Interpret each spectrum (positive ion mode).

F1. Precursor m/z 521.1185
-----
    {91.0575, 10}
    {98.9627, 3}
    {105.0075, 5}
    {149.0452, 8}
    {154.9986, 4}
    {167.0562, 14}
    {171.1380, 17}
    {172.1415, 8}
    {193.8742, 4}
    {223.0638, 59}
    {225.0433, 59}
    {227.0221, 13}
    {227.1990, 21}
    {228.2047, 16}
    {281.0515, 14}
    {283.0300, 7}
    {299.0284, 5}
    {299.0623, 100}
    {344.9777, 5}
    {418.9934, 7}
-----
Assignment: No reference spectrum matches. Formula: undetermined. Small ions: 171.1380 C10H19O2+, 167.0562 C6H7N4O2+. Retention 718 s.

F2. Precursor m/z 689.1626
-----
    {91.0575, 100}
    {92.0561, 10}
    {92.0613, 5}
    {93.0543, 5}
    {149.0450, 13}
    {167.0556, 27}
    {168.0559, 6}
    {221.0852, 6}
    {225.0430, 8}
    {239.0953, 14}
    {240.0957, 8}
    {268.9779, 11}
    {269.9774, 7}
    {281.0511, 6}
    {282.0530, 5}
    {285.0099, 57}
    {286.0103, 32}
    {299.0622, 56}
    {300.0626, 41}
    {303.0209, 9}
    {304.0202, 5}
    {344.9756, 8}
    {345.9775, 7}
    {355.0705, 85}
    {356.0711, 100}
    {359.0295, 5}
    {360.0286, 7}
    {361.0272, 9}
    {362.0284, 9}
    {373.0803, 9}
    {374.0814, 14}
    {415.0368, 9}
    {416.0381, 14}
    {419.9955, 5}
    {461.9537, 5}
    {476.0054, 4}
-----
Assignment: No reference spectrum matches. Formula: undetermined. Small ions: 168.0559 C10H6N3+, 149.0450 C5H9O5+. Retention 717 s.

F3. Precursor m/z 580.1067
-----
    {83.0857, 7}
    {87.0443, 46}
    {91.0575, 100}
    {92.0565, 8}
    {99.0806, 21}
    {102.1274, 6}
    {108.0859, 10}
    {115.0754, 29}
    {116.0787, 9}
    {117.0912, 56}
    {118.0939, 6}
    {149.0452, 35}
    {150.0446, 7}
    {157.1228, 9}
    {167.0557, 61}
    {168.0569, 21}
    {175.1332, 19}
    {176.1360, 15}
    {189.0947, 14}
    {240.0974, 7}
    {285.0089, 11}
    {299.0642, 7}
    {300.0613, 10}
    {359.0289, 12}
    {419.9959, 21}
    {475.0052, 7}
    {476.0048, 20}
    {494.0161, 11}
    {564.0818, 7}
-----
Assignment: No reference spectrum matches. Formula: undetermined. Small ions: 157.1228 C9H17O2+, 117.0912 C6H13O2+, 115.0754 C6H11O2+, 102.1274 C6H16N+, 99.0806 C6H11O+, 87.0443 C4H7O2+, 83.0857 C6H11+. Retention 685 s.

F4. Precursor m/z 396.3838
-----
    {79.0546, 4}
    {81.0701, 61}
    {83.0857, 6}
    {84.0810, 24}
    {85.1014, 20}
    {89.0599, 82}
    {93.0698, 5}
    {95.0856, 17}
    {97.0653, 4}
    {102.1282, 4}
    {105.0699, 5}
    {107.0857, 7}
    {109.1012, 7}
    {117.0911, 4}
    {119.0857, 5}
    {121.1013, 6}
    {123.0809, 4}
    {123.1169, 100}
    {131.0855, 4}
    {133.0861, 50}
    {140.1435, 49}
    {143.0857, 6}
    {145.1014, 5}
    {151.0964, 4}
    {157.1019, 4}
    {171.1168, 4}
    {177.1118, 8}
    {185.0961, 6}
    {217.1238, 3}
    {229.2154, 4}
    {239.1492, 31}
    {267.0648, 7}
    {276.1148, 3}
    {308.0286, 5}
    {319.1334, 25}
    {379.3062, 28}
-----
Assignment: [M+H]+ of C25H49NO2; a weak lead is (2,2,6,6-tetramethylpiperidin-4-yl) hexadecanoate, CCCCCCCCCCCCCCCC(=O)OC1CC(C)(C)NC(C)(C)C1 or something close to it. Retention 628 s.
Annotated peaks: m/z 145.1014 C11H13+; m/z 140.1435 C9H18N+; m/z 123.1169 C9H15+; m/z 123.0809 C8H11O+; m/z 121.1013 C9H13+; m/z 119.0857 C9H11+; m/z 117.0911 C6H13O2+; m/z 109.1012 C8H13+; m/z 107.0857 C8H11+; m/z 105.0699 C8H9+; m/z 102.1282 C6H16N+; m/z 95.0856 C7H11+; m/z 93.0698 C7H9+; m/z 85.1014 C6H13+; m/z 84.0810 C5H10N+; m/z 83.0857 C6H11+; m/z 81.0701 C6H9+; m/z 79.0546 C6H7+
Chance of each structure for C25H49NO2 [M+H]+: (2,2,6,6-tetramethylpiperidin-4-yl) hexadecanoate, CCCCCCCCCCCCCCCC(=O)OC1CC(C)(C)NC(C)(C)C1: 0.35; not listed: 0.65

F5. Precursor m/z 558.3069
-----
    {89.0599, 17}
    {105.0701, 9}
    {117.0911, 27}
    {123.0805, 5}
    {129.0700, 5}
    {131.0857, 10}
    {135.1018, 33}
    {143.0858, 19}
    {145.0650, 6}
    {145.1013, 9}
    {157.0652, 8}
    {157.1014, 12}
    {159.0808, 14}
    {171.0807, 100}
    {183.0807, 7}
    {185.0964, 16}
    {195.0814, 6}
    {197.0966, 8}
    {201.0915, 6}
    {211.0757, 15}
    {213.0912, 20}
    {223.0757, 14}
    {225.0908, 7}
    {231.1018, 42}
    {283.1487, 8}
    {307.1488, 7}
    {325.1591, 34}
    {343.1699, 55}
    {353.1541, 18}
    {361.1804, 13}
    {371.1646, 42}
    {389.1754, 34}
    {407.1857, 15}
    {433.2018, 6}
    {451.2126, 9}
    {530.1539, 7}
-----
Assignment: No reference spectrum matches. Formula: undetermined. Small ions: 157.1014 C12H13+, 145.1013 C11H13+, 143.0858 C11H11+, 135.1018 C6H15O3+, 131.0857 C10H11+, 129.0700 C10H9+, 123.0805 C8H11O+, 117.0911 C6H13O2+, 105.0701 C8H9+, 89.0599 C4H9O2+. Retention 601 s.

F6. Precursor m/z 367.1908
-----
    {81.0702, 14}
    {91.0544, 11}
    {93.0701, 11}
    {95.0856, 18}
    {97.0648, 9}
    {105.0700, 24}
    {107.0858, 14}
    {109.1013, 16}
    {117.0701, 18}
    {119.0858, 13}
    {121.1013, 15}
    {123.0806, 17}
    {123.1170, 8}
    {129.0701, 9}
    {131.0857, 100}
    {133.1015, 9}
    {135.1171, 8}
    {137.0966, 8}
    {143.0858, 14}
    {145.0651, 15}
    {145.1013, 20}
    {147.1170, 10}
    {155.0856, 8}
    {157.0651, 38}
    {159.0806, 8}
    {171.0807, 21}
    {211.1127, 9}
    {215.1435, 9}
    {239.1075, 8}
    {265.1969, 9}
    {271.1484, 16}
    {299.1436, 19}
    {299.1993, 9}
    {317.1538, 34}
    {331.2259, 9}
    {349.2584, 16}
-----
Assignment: Likely formula C23H26O4 ([M+H]+, ion C23H27O4+). Retention 623 s.
Annotated peaks: m/z 317.1538 C22H21O2+ loss of CH6O2; m/z 299.1436 C22H19O+ loss of CH8O3; m/z 271.1484 C21H19+ loss of C2H8O4; m/z 239.1075 C16H15O2+; m/z 215.1435 C15H19O+; m/z 211.1127 C15H15O+; m/z 171.0807 C12H11O+; m/z 159.0806 C11H11O+; m/z 157.0651 C11H9O+; m/z 155.0856 C12H11+; m/z 147.1170 C11H15+; m/z 145.1013 C11H13+; m/z 145.0651 C10H9O+; m/z 143.0858 C11H11+; m/z 137.0966 C9H13O+; m/z 135.1171 C10H15+; m/z 133.1015 C10H13+; m/z 131.0857 C10H11+; m/z 129.0701 C10H9+; m/z 123.1170 C9H15+; m/z 123.0806 C8H11O+; m/z 121.1013 C9H13+; m/z 119.0858 C9H11+; m/z 117.0701 C9H9+; m/z 109.1013 C8H13+; m/z 107.0858 C8H11+; m/z 105.0700 C8H9+; m/z 97.0648 C6H9O+; m/z 95.0856 C7H11+; m/z 93.0701 C7H9+; m/z 91.0544 C7H7+; m/z 81.0702 C6H9+

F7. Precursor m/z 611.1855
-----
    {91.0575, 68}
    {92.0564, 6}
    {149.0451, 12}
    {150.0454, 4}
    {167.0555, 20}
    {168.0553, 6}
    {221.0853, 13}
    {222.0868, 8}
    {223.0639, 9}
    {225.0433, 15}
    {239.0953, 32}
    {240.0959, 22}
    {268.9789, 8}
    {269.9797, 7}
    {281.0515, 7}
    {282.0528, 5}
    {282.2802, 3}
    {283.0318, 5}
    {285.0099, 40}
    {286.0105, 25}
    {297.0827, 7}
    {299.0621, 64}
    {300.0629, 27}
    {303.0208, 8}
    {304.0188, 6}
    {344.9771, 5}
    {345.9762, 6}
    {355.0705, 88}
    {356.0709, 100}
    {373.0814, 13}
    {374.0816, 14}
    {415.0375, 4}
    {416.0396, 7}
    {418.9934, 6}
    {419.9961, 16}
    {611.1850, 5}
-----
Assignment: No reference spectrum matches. Formula: undetermined. Small ions: 168.0553 C10H6N3+, 149.0451 C5H9O5+. Retention 754 s.

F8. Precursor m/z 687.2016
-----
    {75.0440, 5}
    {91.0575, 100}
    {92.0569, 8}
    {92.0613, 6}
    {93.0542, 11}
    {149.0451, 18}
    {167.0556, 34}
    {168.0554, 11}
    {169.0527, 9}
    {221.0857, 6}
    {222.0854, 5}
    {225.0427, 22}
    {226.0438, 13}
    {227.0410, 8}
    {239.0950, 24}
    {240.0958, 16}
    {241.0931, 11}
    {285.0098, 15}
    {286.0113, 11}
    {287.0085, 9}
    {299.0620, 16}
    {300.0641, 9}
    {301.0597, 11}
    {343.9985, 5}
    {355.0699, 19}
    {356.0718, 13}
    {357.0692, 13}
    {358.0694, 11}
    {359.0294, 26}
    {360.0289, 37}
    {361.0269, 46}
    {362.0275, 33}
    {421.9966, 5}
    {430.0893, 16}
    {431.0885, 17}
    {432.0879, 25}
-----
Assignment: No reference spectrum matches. Formula: undetermined. Small ions: 168.0554 C10H6N3+, 93.0542 C3H9O3+, 75.0440 C3H7O2+. Retention 723 s.

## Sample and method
Source given for the study: environmental samples
Instrument: Q Exactive
Study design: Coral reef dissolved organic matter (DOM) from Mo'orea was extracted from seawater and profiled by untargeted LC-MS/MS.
Method: Q Exactive LC-MS/MS, PPL extract
Material: seawater DOM (PPL extract)
Setting: coral reef, Mo'orea
Data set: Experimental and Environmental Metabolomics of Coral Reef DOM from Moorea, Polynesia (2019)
